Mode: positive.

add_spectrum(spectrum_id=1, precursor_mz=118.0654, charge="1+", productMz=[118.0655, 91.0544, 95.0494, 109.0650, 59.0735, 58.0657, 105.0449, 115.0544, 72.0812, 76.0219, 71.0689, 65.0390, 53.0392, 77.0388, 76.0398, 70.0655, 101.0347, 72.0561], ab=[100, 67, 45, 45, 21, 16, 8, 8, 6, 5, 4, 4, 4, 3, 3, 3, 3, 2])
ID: Ion formula C8H8N+; adduct and structure open. Possibly formed in the source. RT 2.3 min.

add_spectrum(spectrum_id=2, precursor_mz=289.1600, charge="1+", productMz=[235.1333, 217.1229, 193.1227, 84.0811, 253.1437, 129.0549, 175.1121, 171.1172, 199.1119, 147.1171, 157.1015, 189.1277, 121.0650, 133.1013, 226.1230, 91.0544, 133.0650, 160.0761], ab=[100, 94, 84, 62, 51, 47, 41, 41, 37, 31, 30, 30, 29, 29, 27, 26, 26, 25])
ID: By mass alone: 171.1172 C13H15+, 157.1015 C12H13+, 91.0544 C7H7+, 84.0811 C5H10N+. Possible markers: 91.0544 (benzyl or tropylium), 84.0811 (lysine or pipecolate immonium). No confident formula. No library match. RT 2.4 min.

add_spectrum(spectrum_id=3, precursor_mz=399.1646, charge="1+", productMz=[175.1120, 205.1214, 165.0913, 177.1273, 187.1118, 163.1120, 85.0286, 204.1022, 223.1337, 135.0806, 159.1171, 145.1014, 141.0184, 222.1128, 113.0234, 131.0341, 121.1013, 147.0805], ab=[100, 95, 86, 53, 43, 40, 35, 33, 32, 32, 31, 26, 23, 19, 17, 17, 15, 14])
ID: Ion formula probably C19H27O9+. RT 2.3 min.
Peaks:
85.0286 C4H5O2+
113.0234 C5H5O3+
121.1013 C9H13+
131.0341 C5H7O4+
135.0806 C9H11O+
141.0184 C6H5O4+
145.1014 C11H13+
147.0805 C10H11O+
159.1171 C12H15+
163.1120 C11H15O+
165.0913 C10H13O2+
175.1120 C12H15O+
177.1273 C12H17O+
187.1118 C13H15O+
205.1214 C13H17O2+
223.1337 C13H19O3+

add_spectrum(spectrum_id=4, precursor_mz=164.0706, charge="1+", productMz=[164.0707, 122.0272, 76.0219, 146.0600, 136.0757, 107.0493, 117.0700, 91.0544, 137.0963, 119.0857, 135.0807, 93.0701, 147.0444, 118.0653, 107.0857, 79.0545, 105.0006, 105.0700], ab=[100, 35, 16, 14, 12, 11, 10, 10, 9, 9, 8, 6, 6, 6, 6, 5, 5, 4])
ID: Ion formula probably C9H10NO2+. RT 2.3 min.

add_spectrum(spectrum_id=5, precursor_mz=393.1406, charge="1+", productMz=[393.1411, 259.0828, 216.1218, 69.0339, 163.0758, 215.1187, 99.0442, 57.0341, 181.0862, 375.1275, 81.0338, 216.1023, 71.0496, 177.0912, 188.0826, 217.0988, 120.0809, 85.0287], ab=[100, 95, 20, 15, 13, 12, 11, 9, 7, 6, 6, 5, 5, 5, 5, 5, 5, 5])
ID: Likely formula C17H20N4O7 ([M+H]+, ion C17H21N4O7+). Class: Pteridines and derivatives. RT 2.3 min.
Candidates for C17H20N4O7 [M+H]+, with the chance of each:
Cc1cc2nc3c(=O)[nH]c(=O)nc-3n(CC(O)C(O)C(O)CO)c2cc1CO 6%
Riboflavol, Cc1cc2nc3c(=O)n(O)c(=O)nc-3n(CC(O)C(O)C(O)CO)c2cc1C 5%
Cc1cc2c(nc3c(=O)[nH]c(=O)nc-3n2CC(O)C(O)C(O)CO)c(O)c1C (in silico) 3%
none of these 86%
Peaks:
57.0341 C3H5O+
69.0339 C4H5O+
71.0496 C4H7O+
81.0338 C5H5O+
85.0287 C4H5O2+
99.0442 C5H7O2+
120.0809 C8H10N+
163.0758 C10H11O2+
177.0912 C11H13O2+
181.0862 C10H13O3+
188.0826 C10H10N3O+
215.1187 C13H15N2O+
216.1023 C13H14NO2+
217.0988 C12H13N2O2+
393.1411 precursor

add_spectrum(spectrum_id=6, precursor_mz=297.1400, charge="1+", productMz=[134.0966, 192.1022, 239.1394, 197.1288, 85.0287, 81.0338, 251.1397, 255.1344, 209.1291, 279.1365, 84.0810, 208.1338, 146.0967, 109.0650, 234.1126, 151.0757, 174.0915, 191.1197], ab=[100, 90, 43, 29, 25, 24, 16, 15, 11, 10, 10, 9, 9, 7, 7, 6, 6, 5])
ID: By mass alone: 146.0967 C10H12N+, 134.0966 C9H12N+, 85.0287 C4H5O2+, 84.0810 C5H10N+. No confident formula. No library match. RT 2.3 min.

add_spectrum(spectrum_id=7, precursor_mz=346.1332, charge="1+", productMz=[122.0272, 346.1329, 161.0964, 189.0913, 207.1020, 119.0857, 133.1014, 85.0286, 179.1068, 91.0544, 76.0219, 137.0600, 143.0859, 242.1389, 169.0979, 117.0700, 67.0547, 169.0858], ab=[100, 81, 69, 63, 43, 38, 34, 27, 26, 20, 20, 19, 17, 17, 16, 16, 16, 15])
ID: Likely formula C15H23NO6S ([M+H]+, ion C15H24NO6S+). RT 2.3 min.
Peaks:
67.0547 C5H7+
76.0219 C2H6NS+
85.0286 C4H5O2+
91.0544 C7H7+
117.0700 C9H9+
119.0857 C9H11+
122.0272 C3H8NO2S+
133.1014 C10H13+
137.0600 C8H9O2+
143.0859 C11H11+
161.0964 C11H13O+
169.0858 C9H13O3+
179.1068 C11H15O2+
189.0913 C12H13O2+
207.1020 C12H15O3+
242.1389 C12H20NO4+
346.1329 precursor

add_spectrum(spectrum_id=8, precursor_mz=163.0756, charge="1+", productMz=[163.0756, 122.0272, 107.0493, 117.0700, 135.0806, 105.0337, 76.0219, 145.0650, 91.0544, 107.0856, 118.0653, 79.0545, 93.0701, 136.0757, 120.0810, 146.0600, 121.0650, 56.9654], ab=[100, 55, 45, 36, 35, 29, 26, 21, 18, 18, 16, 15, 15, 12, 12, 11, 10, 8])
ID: Mass differences fit H2O to 145.0650, CO to 135.0806, C2H2O to 121.0650, CH2O2 to 117.0700. By mass alone: 118.0653 C8H8N+, 117.0700 C9H9+, 107.0856 C8H11+, 93.0701 C7H9+, 91.0544 C7H7+, 79.0545 C6H7+. Possible markers: 91.0544 (benzyl or tropylium). No confident formula. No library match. RT 2.3 min.

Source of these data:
Source: Homo sapiens
MS platform: Q Exactive
Study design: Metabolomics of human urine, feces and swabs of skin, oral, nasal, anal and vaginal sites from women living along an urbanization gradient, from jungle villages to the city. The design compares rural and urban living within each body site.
Material: urine
Method: C18 positive ESI, Q Exactive
Extract: methanol
Clinical group: healthy
Data set: Amerindians UrbanizationGradient
Keywords: feces, urine, skin, urban
